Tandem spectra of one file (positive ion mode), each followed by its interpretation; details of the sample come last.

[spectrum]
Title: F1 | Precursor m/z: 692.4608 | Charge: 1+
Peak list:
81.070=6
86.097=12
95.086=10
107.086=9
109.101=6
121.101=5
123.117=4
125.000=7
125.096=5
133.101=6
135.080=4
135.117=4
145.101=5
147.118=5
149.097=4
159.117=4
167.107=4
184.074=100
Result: Low-mass fragments fit 109.101 C8H13+, 107.086 C8H11+, 95.086 C7H11+, 86.097 C5H12N+, 81.070 C6H9+. Elutes at 393 s.

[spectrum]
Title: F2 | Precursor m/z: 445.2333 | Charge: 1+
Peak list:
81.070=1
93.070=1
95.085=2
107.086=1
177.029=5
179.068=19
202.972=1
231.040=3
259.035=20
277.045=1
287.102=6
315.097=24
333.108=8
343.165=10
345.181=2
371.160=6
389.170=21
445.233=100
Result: [M+Na]+ of C20H39O7P; best candidate, uncertain: dibutyl 2-dibutoxyphosphorylbutanedioate, CCCCOC(=O)CC(C(=O)OCCCC)P(=O)(OCCCC)OCCCC. Likely class: Organic phosphonic acids and derivatives. Elutes at 404 s.
Peak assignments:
- 81.070 = C6H9+
- 93.070 = C7H9+
- 95.085 = C7H11+
- 107.086 = C8H11+
- 177.029 = C4H11NaO4P+
- 179.068 = C8H12NaO3+
- 202.972 = C4H5NaO6P+
- 231.040 = C7H13NaO5P+
- 259.035 = C8H13NaO6P+
- 277.045 = C8H15NaO7P+
- 287.102 = C11H21NaO5P+
- 315.097 = C12H21NaO6P+
- 333.108 = C12H23NaO7P+
- 343.165 = C15H29NaO5P+
- 345.181 = C15H31NaO5P+
- 371.160 = C16H29NaO6P+ (C4H10O lost)
- 389.170 = C16H31NaO7P+ (C4H8 lost)
- 445.233 = C20H39NaO7P+ (precursor)
Ranked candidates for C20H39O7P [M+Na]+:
- dibutyl 2-dibutoxyphosphorylbutanedioate, CCCCOC(=O)CC(C(=O)OCCCC)P(=O)(OCCCC)OCCCC (54%)
- CC(C)COC(=O)CC(C(=O)OCC(C)C)P(=O)(OCC(C)C)OCC(C)C (in silico) (6%)
- something else (40%)

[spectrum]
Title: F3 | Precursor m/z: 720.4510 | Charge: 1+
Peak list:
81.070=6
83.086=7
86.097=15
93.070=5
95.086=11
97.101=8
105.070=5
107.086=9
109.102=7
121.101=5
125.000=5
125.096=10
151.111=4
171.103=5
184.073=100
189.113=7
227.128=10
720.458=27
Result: Low-mass fragments fit 109.102 C8H13+, 107.086 C8H11+, 105.070 C8H9+, 97.101 C7H13+, 95.086 C7H11+, 86.097 C5H12N+, 83.086 C6H11+, 81.070 C6H9+. Elutes at 384 s.

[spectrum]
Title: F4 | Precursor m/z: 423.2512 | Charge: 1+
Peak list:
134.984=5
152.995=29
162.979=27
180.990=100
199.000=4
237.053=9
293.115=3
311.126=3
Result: [M+H]+ of C20H39O7P; best candidate, uncertain: dibutyl 2-dibutoxyphosphorylbutanedioate, CCCCOC(=O)CC(C(=O)OCCCC)P(=O)(OCCCC)OCCCC. Likely class: Organic phosphonic acids and derivatives. Elutes at 404 s.
Peak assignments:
- 134.984 = C3H4O4P+
- 152.995 = C3H6O5P+
- 162.979 = C4H4O5P+
- 180.990 = C4H6O6P+
- 199.000 = C4H8O7P+
- 237.053 = C8H14O6P+
Ranked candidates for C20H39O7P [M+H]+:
- dibutyl 2-dibutoxyphosphorylbutanedioate, CCCCOC(=O)CC(C(=O)OCCCC)P(=O)(OCCCC)OCCCC (64%)
- something else (36%)

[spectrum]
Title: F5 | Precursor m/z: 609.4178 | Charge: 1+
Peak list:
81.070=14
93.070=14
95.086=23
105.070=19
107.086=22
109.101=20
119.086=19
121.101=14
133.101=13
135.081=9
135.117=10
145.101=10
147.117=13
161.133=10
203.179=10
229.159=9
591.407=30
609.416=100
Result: Best ion formula, uncertain: C38H57O6+. Elutes at 392 s.
Peak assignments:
- 81.070 = C6H9+
- 93.070 = C7H9+
- 95.086 = C7H11+
- 105.070 = C8H9+
- 107.086 = C8H11+
- 109.101 = C8H13+
- 119.086 = C9H11+
- 135.117 = C10H15+
- 145.101 = C11H13+
- 147.117 = C11H15+
- 161.133 = C12H17+
- 203.179 = C15H23+
- 229.159 = C16H21O+
- 591.407 = C38H55O5+ (H2O lost)
- 609.416 = C38H57O6+ (precursor)

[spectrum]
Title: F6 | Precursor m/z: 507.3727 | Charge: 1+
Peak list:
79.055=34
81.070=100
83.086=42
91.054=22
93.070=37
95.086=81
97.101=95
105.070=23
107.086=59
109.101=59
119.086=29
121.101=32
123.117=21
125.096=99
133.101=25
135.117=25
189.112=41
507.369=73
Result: Low-mass fragments fit 135.117 C10H15+, 123.117 C9H15+, 119.086 C9H11+, 109.101 C8H13+, 107.086 C8H11+, 105.070 C8H9+, 97.101 C7H13+, 95.086 C7H11+, 93.070 C7H9+, 91.054 C7H7+, 83.086 C6H11+, 81.070 C6H9+, 79.055 C6H7+. Candidate ion formulas, none certain: C27H55O6S+ 0.30. Elutes at 393 s.

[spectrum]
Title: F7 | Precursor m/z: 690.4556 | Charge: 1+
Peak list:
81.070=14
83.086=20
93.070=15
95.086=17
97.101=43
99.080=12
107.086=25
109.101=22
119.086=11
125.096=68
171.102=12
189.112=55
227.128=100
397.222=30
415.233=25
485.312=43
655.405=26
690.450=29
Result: Low-mass fragments fit 171.102 C9H15O3+, 119.086 C9H11+, 109.101 C8H13+, 107.086 C8H11+, 97.101 C7H13+, 95.086 C7H11+, 93.070 C7H9+, 83.086 C6H11+, 81.070 C6H9+. Candidate ion formulas, none certain: C37H65NNaO9+ 0.20. Elutes at 399 s.

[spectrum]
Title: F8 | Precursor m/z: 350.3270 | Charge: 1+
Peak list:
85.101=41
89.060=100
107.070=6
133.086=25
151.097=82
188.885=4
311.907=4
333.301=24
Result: Tentatively 2-[2-(2-tridecoxyethoxy)ethoxy]ethanol, CCCCCCCCCCCCCOCCOCCOCCO or a related isomer (C19H40O4, [M+NH4]+). Likely class: Organooxygen compounds. Elutes at 400 s.
Peak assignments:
- 85.101 = C6H13+
- 107.070 = C4H11O3+
- 151.097 = C6H15O4+
- 333.301 = C19H41O4+ (NH3 lost)
Ranked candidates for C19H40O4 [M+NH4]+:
- 2-[2-(2-tridecoxyethoxy)ethoxy]ethanol, CCCCCCCCCCCCCOCCOCCOCCO (57%)
- something else (43%)

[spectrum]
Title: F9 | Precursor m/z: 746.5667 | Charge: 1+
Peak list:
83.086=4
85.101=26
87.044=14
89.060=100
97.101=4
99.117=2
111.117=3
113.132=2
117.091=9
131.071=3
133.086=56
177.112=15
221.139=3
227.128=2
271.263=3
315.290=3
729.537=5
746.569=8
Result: Tentatively CCCCCCCCCCCCCOCCOCCOCCOCCOCCOCCOCCOCCOCCOCCOCCOCCO or a related isomer (C37H76O13, [M+NH4]+). Elutes at 390 s.
Peak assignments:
- 85.101 = C6H13+
- 87.044 = C4H7O2+
- 89.060 = C4H9O2+
- 117.091 = C6H13O2+
- 177.112 = C8H17O4+
- 729.537 = C37H77O13+ (NH3 lost)
- 746.569 = C37H80NO13+ (precursor)
Ranked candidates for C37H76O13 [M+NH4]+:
- CCCCCCCCCCCCCOCCOCCOCCOCCOCCOCCOCCOCCOCCOCCOCCOCCO (37%)
- CC(C)CCCCCCCCCCOCCOCCOCCOCCOCCOCCOCCOCCOCCOCCOCCOCCO (4%)
- something else (59%)

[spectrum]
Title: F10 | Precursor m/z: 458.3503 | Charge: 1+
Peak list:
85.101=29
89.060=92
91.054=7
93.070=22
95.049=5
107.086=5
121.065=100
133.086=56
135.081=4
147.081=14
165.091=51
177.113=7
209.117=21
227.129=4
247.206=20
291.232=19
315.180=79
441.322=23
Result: Tentatively CCCCCCCCCc1ccc(OCCOCCOCCOCCOCCO)cc1 or a related isomer (C25H44O6, [M+NH4]+). Likely class: Benzene and substituted derivatives. Elutes at 385 s.
Peak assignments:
- 85.101 = C6H13+
- 91.054 = C7H7+
- 93.070 = C7H9+
- 95.049 = C6H7O+
- 107.086 = C8H11+
- 121.065 = C8H9O+
- 147.081 = C10H11O+
- 165.091 = C10H13O2+
- 209.117 = C12H17O3+
- 227.129 = C12H19O4+
- 247.206 = C17H27O+
- 315.180 = C16H27O6+
- 441.322 = C25H45O6+ (NH3 lost)
Ranked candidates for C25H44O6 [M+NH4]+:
- CCCCCCC(C)(C)c1ccc(OCCOCCOCCOCCOCCO)cc1 (28%)
- CCCCCCCCCc1ccc(OCCOCCOCCOCCOCCO)cc1 (14%)
- something else (58%)

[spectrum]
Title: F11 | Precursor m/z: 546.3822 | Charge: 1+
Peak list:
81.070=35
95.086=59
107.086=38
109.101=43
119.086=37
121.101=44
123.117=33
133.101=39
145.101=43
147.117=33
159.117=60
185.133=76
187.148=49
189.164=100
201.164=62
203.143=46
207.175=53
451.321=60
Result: Low-mass fragments fit 159.117 C12H15+, 147.117 C11H15+, 145.101 C11H13+, 123.117 C9H15+, 119.086 C9H11+, 109.101 C8H13+, 107.086 C8H11+, 95.086 C7H11+, 81.070 C6H9+. Candidate ion formulas, none certain: C32H52NO6+ 0.18. Elutes at 388 s.

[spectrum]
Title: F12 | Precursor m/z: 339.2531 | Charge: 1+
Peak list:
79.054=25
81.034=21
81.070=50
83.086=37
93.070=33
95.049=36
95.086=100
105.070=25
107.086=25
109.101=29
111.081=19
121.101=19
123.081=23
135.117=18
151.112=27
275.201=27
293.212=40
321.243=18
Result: A weak lead: FA 18:3;O2 ethyl ester, C20H34O4, [M+H]+. Elutes at 383 s.
Peak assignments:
- 79.054 = C6H7+
- 81.034 = C5H5O+
- 81.070 = C6H9+
- 83.086 = C6H11+
- 93.070 = C7H9+
- 95.049 = C6H7O+
- 95.086 = C7H11+
- 105.070 = C8H9+
- 107.086 = C8H11+
- 109.101 = C8H13+
- 111.081 = C7H11O+
- 135.117 = C10H15+
- 151.112 = C10H15O+
- 275.201 = C18H27O2+ (C2H8O2 lost)
- 293.212 = C18H29O3+ (C2H6O lost)
- 321.243 = C20H33O3+ (H2O lost)

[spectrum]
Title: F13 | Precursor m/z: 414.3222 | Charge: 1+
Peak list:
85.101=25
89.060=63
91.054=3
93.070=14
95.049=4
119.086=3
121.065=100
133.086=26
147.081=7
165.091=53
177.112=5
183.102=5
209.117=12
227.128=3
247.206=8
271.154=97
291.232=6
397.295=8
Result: Ion C23H44NO5+, likely [M+NH4]+ of C23H40O5; structure open. Elutes at 387 s.
Peak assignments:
- 85.101 = C6H13+
- 93.070 = C7H9+
- 95.049 = C6H7O+
- 121.065 = C8H9O+
- 147.081 = C10H11O+
- 165.091 = C10H13O2+
- 183.102 = C10H15O3+
- 209.117 = C12H17O3+
- 271.154 = C14H23O5+
- 397.295 = C23H41O5+ (NH3 lost)
Ranked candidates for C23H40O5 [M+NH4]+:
- CCCCCCC(C)(C)c1ccc(OCCOCCOCCOCCO)cc1 (30%)
- something else (70%)

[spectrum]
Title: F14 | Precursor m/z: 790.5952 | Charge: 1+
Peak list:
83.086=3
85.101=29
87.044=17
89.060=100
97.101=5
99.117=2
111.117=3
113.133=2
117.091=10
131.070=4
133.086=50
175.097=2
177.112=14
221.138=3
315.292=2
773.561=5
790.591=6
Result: Ion C39H84NO14+, likely [M+NH4]+ of C39H80O14; structure open. Elutes at 384 s.
Peak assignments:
- 85.101 = C6H13+
- 87.044 = C4H7O2+
- 89.060 = C4H9O2+
- 97.101 = C7H13+
- 117.091 = C6H13O2+
- 177.112 = C8H17O4+
- 773.561 = C39H81O14+ (NH3 lost)
- 790.591 = C39H84NO14+ (precursor)
Ranked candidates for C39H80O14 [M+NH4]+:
- CCCCCCCCCCCCCOCCOCCOCCOCCOCCOCCOCCOCCOCCOCCOCCOCCOCCO (45%)
- CC(C)CCCCCCCCCCOCCOCCOCCOCCOCCOCCOCCOCCOCCOCCOCCOCCOCCO (5%)
- something else (50%)

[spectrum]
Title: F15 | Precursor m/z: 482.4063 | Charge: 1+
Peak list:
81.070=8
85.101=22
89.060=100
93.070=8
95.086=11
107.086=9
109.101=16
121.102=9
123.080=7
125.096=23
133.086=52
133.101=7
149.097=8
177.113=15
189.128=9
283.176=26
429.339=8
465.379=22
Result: Ion C25H56NO7+, likely [M+NH4]+ of C25H52O7; structure open. Likely class: Organooxygen compounds. A better scan would help confirm this. Elutes at 406 s.
Peak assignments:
- 81.070 = C6H9+
- 85.101 = C6H13+
- 93.070 = C7H9+
- 95.086 = C7H11+
- 107.086 = C8H11+
- 109.101 = C8H13+
- 189.128 = C13H17O+
- 283.176 = C12H27O7+
- 465.379 = C25H53O7+ (NH3 lost)
Ranked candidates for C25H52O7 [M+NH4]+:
- CCCCCCCCCCCCCOCCOCCOCCOCCOCCOCCO (30%)
- CC(C)CCCCCCCCCCOCCOCCOCCOCCOCCOCCO (11%)
- something else (59%)

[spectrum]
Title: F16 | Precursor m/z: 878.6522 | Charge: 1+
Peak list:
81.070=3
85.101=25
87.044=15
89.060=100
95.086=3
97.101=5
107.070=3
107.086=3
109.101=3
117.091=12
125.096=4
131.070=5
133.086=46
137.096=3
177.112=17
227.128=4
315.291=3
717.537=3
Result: Low-mass fragments fit 89.060 C4H9O2+, 87.044 C4H7O2+, 85.101 C6H13+. Elutes at 387 s.

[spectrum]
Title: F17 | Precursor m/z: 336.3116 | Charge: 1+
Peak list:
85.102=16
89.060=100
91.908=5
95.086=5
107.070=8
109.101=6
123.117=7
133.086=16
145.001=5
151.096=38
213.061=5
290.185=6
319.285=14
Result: Likely Triethylene Glycol Monododecyl Ether, CCCCCCCCCCCCOCCOCCOCCO or a close isomer (C18H38O4, [M+NH4]+). Likely class: Organooxygen compounds. Elutes at 399 s.
Peak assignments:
- 85.102 = C6H13+
- 95.086 = C7H11+
- 107.070 = C4H11O3+
- 109.101 = C8H13+
- 123.117 = C9H15+
- 151.096 = C6H15O4+
- 319.285 = C18H39O4+ (NH3 lost)
Ranked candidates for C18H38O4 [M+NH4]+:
- Triethylene Glycol Monododecyl Ether, CCCCCCCCCCCCOCCOCCOCCO (70%)
- 2-[2-[2-(10-methylundecoxy)ethoxy]ethoxy]ethanol, CC(C)CCCCCCCCCOCCOCCOCCO (6%)
- 2-[2-[2-(3-methylundecoxy)ethoxy]ethoxy]ethanol, CCCCCCCCC(C)CCOCCOCCOCCO (5%)
- 2-[2-[2-(9-methylundecoxy)ethoxy]ethoxy]ethanol, CCC(C)CCCCCCCCOCCOCCOCCO (4%)
- 2-[2-[2-(5-methylundecoxy)ethoxy]ethoxy]ethanol, CCCCCCC(C)CCCCOCCOCCOCCO (3%)
- something else (12%)

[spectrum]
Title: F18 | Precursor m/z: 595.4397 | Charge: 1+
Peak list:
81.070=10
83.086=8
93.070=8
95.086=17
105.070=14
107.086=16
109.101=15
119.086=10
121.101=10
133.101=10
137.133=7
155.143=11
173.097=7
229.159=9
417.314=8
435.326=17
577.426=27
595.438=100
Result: Best ion formula, uncertain: C38H59O5+. A better scan would help confirm this. Elutes at 400 s.
Peak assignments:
- 81.070 = C6H9+
- 83.086 = C6H11+
- 93.070 = C7H9+
- 95.086 = C7H11+
- 105.070 = C8H9+
- 107.086 = C8H11+
- 109.101 = C8H13+
- 119.086 = C9H11+
- 137.133 = C10H17+
- 155.143 = C10H19O+
- 173.097 = C12H13O+
- 229.159 = C16H21O+
- 417.314 = C30H41O+
- 435.326 = C30H43O2+
- 577.426 = C38H57O4+ (H2O lost)
- 595.438 = C38H59O5+ (precursor)

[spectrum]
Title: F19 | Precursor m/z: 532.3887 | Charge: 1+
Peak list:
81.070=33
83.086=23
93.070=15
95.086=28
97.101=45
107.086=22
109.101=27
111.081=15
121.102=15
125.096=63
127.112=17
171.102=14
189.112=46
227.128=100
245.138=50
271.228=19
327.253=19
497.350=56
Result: Best ion formula, uncertain: C28H54NO8+. Elutes at 383 s.
Peak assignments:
- 81.070 = C6H9+
- 83.086 = C6H11+
- 93.070 = C7H9+
- 95.086 = C7H11+
- 97.101 = C7H13+
- 107.086 = C8H11+
- 109.101 = C8H13+
- 111.081 = C7H11O+
- 127.112 = C8H15O+
- 171.102 = C9H15O3+
- 189.112 = C9H17O4+
- 227.128 = C12H19O4+
- 245.138 = C12H21O5+
- 271.228 = C16H31O3+
- 327.253 = C19H35O4+
- 497.350 = C28H49O7+ (H2O + NH3 lost)

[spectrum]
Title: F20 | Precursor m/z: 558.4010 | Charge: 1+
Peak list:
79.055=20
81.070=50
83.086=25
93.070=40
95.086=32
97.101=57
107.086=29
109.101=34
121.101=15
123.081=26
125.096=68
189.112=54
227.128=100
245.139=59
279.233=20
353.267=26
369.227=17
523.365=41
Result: Best ion formula, uncertain: C30H56NO8+. Elutes at 403 s.
Peak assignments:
- 79.055 = C6H7+
- 81.070 = C6H9+
- 83.086 = C6H11+
- 93.070 = C7H9+
- 95.086 = C7H11+
- 97.101 = C7H13+
- 107.086 = C8H11+
- 109.101 = C8H13+
- 189.112 = C9H17O4+
- 227.128 = C12H19O4+
- 245.139 = C12H21O5+
- 279.233 = C18H31O2+
- 369.227 = C20H33O6+
- 523.365 = C30H51O7+ (H2O + NH3 lost)

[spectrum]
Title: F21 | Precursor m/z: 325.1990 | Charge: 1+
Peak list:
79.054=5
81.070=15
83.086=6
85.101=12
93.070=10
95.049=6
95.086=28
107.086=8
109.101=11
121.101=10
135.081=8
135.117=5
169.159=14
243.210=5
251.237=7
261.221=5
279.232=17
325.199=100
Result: Ion C16H30NaO5+, likely [M+Na]+ of C16H30O5; structure open. Another ion of the same compound would help confirm this. Elutes at 404 s.
Peak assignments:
- 79.054 = C6H7+
- 81.070 = C6H9+
- 83.086 = C6H11+
- 85.101 = C6H13+
- 93.070 = C7H9+
- 95.049 = C6H7O+
- 95.086 = C7H11+
- 107.086 = C8H11+
- 109.101 = C8H13+
- 135.117 = C10H15+
- 169.159 = C11H21O+
- 325.199 = C16H30NaO5+ (precursor)

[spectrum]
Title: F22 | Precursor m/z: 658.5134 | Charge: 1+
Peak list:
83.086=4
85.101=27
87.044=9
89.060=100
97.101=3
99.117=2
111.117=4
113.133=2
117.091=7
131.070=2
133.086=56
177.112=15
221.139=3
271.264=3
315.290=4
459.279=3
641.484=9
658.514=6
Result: Tentatively C13-Alcohol-10-ethoxylate, CCCCCCCCCCCCCOCCOCCOCCOCCOCCOCCOCCOCCOCCOCCO or a related isomer (C33H68O11, [M+NH4]+). Likely class: Organooxygen compounds. Elutes at 392 s.
Peak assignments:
- 85.101 = C6H13+
- 87.044 = C4H7O2+
- 89.060 = C4H9O2+
- 117.091 = C6H13O2+
- 177.112 = C8H17O4+
- 641.484 = C33H69O11+ (NH3 lost)
- 658.514 = C33H72NO11+ (precursor)
Ranked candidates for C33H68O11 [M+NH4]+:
- C13-Alcohol-10-ethoxylate, CCCCCCCCCCCCCOCCOCCOCCOCCOCCOCCOCCOCCOCCOCCO (41%)
- CC(C)CCCCCCCCCCOCCOCCOCCOCCOCCOCCOCCOCCOCCOCCO (5%)
- something else (54%)

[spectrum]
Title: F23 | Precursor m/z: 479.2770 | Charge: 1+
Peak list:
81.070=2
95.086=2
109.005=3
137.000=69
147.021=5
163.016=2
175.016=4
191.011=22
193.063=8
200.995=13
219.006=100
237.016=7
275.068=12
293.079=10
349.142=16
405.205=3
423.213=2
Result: Candidate ion formulas, none certain: C23H44O8P+ 0.79; C28H40NaO5+ 0.10. If right, neutral C23H43O8P, [M+H]+. If C23H44O8P+: peaks explained: 349.142 C15H26O7P+, 293.079 C11H18O7P+, 237.016 C7H10O7P+, 219.006 C7H8O6P+, 200.995 C7H6O5P+, 193.063 C7H14O4P+, 191.011 C6H8O5P+, 147.021 C5H8O3P+, 137.000 C3H6O4P+. Elutes at 400 s.

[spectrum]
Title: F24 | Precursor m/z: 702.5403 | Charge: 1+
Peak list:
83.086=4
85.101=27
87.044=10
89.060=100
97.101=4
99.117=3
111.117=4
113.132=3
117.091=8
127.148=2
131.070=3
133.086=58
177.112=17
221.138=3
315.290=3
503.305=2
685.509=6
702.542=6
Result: Ion C35H76NO12+, likely [M+NH4]+ of C35H72O12; structure open. Likely class: Organooxygen compounds. Elutes at 386 s.
Peak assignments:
- 83.086 = C6H11+
- 85.101 = C6H13+
- 87.044 = C4H7O2+
- 89.060 = C4H9O2+
- 97.101 = C7H13+
- 117.091 = C6H13O2+
- 177.112 = C8H17O4+
- 685.509 = C35H73O12+ (NH3 lost)
- 702.542 = C35H76NO12+ (precursor)
Ranked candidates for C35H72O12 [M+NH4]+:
- CCCCCCCCCCCCCOCCOCCOCCOCCOCCOCCOCCOCCOCCOCCOCCO (47%)
- CC(C)CCCCCCCCCCOCCOCCOCCOCCOCCOCCOCCOCCOCCOCCOCCO (4%)
- something else (49%)

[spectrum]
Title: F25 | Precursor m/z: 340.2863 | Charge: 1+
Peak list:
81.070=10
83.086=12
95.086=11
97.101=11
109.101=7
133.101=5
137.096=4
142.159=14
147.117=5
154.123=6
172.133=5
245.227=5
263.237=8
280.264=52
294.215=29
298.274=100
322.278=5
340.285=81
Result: Best ion formula, uncertain: C20H38NO3+. Elutes at 405 s.
Peak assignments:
- 81.070 = C6H9+
- 83.086 = C6H11+
- 95.086 = C7H11+
- 97.101 = C7H13+
- 109.101 = C8H13+
- 137.096 = C9H13O+
- 142.159 = C9H20N+
- 147.117 = C11H15+
- 154.123 = C9H16NO+
- 172.133 = C9H18NO2+
- 245.227 = C18H29+ (C2H9NO3 lost)
- 263.237 = C18H31O+ (C2H7NO2 lost)
- 280.264 = C18H34NO+ (C2H4O2 lost)
- 298.274 = C18H36NO2+ (C2H2O lost)
- 340.285 = C20H38NO3+ (precursor)

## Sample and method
Source given for the study: Homo sapiens
Instrument: Q Exactive
Material: surface swab
Extract: ethanol
Setting: house
Data set: Homechem LCMS data
Tags: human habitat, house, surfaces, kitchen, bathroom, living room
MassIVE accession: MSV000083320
